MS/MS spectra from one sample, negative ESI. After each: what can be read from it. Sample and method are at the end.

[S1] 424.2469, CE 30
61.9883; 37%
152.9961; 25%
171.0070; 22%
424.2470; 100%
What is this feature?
Best ion formula, uncertain: C19H39NO7P-. Confidence 0.67. RT = 1.4 min.
Fragment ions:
152.9961 C3H6O5P-
171.0070 C3H8O6P-
424.2470 precursor

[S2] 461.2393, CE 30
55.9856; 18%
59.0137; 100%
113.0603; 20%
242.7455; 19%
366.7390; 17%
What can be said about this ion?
The ion is C22H37O10-. A better scan would help confirm this. Confidence 0.94. The spectrum may be mixed. RT = 1.4 min.
Fragment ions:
59.0137 C2H3O2-
113.0603 C6H9O2-

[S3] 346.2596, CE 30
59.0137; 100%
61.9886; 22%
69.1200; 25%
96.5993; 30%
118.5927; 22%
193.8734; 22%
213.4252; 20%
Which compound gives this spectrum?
The ion is C18H36NO5-. Confidence 0.98. The spectrum may be mixed. RT = 1.5 min.
Fragment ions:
59.0137 C2H3O2-

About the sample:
Sample origin: Caenorhabditis elegans
Acquired on: Thermo Orbitrap ID-X Tribrid
Study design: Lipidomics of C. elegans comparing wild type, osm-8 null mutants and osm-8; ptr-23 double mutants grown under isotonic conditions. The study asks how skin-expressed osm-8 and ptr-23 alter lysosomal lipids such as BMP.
Time: day 1 adult
Genotype: wild type
Method: negative mode lipidomics, C18
Material: whole worms (day 1 adults)
Medium: NGM plates with OP50, 51 mM NaCl
Title: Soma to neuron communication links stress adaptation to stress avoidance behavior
